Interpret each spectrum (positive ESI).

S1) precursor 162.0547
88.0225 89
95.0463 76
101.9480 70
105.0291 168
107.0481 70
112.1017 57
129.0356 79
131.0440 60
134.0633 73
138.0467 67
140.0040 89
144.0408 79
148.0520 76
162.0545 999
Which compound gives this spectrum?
Best ion formula, uncertain: C9H8NO2+. It comes off at 1.5 min.

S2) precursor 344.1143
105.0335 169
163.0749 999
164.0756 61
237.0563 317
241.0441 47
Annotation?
Ranked ion formulas (unconfirmed): C13H23NNaO6S+ (75% of fragment height). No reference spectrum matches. It comes off at 0.8 min.

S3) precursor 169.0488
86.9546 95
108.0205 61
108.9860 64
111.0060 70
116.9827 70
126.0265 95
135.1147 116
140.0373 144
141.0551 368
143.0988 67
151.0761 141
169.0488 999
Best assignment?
Ion formula C8H9O4+; adduct and structure open. A better scan would help confirm this. It comes off at 1.5 min.

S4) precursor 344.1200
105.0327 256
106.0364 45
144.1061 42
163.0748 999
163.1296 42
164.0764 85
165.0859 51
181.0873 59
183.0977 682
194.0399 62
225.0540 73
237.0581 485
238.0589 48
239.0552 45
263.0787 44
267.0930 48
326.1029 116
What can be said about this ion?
No confident formula. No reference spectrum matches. It comes off at 0.9 min.

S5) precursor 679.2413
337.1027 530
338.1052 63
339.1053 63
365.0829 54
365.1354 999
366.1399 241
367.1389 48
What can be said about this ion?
Best ion formula, uncertain: C35H35N8O5S+. A better scan would help confirm this. Confidence 0.71. It comes off at 1.3 min.
Structure candidates for C35H34N8O5S [M+H]+, most likely first: [C-]#[N+]C(=Cc1cc2c(s1)-c1ccc(N(C)CCOC(=O)NCc3ccc(COc4nc(N)nc5nc[nH]c45)cc3)cc1C2(C)C)C(=O)OC: 20% | COC(=O)C(C#N)=Cc1cc2c(s1)-c1ccc(N(C)CCOC(=O)NCc3ccc(COc4nc(N)nc5nc[nH]c45)cc3)cc1C2(C)C: 9% | something else: 71%

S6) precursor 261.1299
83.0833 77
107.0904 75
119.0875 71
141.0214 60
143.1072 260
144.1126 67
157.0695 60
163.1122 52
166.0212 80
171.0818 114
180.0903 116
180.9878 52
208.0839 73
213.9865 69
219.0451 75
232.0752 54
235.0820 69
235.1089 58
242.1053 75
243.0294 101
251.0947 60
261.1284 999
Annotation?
Small ions: 163.1122 C11H15O+. No confident formula. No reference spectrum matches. It comes off at 1.0 min.

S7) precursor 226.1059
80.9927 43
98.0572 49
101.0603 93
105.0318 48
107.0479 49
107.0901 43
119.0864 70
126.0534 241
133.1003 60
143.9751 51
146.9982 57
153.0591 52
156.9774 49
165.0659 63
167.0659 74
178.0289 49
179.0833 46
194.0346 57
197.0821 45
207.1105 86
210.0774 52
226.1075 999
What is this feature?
Best ion formula, uncertain: C11H16NO4+. A better scan would help confirm this. It comes off at 0.7 min.

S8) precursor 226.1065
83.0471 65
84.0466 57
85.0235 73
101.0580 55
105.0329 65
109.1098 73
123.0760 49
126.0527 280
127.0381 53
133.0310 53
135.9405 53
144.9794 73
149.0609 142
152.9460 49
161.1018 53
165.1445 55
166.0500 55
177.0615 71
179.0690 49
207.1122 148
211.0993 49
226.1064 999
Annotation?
Best ion formula, uncertain: C11H16NO4+. A better scan would help confirm this. It comes off at 0.7 min.

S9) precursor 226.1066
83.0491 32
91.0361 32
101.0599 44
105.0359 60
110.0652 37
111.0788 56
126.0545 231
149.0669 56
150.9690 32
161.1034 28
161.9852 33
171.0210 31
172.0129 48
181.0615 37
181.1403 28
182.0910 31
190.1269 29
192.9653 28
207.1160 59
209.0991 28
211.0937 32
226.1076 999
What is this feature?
Best ion formula, uncertain: C11H16NO4+. A better scan would help confirm this. It comes off at 0.8 min.

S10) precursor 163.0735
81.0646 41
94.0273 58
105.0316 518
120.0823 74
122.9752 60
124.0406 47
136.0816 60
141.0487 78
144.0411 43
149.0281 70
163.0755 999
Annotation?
No confident formula. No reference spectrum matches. It comes off at 0.5 min.

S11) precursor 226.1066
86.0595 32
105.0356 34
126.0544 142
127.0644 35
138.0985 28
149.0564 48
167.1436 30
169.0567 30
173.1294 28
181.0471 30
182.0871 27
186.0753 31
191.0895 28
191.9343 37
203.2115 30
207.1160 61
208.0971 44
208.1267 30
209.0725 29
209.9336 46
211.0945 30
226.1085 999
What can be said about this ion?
Best ion formula, uncertain: C11H16NO4+. It comes off at 0.7 min.

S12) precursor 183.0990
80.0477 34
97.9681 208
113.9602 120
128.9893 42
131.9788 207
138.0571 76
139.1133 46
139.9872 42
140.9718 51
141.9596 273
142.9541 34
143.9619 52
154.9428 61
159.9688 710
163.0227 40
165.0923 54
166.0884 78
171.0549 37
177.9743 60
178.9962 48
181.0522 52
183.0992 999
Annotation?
Likely inorganic or metal-containing ion. Confidence 0.80. It comes off at 0.8 min.

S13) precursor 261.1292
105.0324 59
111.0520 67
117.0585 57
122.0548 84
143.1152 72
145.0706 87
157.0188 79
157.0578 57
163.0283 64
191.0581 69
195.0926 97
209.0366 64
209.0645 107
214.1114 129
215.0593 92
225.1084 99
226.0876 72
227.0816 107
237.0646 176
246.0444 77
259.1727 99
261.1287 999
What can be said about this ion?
Mass differences fit 2 H2O to 225.1084. No confident formula. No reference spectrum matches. It comes off at 0.7 min.

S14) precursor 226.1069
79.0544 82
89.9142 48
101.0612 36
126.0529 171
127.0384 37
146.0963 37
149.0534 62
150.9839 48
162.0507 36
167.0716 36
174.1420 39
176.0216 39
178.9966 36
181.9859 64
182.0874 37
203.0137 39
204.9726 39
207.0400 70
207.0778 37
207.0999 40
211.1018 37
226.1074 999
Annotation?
Best ion formula, uncertain: C11H16NO4+. A better scan would help confirm this. It comes off at 0.7 min.

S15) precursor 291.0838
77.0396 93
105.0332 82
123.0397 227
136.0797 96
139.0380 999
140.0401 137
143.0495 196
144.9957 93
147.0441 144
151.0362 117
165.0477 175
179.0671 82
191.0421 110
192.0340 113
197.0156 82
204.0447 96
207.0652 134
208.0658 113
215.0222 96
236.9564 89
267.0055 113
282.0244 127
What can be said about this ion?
Best ion formula, uncertain: C13H16NaO6+. Confidence 0.61. It comes off at 1.4 min.
Fragment ions: 105.0332 = C7H5O+ loss of C6H11NaO5 | 139.0380 = C7H7O3+ loss of C6H9NaO3 | 143.0495 = C10H7O+ loss of C3H9NaO5 | 147.0441 = C9H7O2+ loss of C4H9NaO4 | 151.0362 = C6H8NaO3+ loss of C7H8O3 | 179.0671 = C8H12NaO3+ loss of C5H4O3 | 207.0652 = C11H11O4+ loss of C2H5NaO2

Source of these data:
Species: Homo sapiens
Acquired on: maXis
Material: feces
Dataset: Danone fermentation study
Accession: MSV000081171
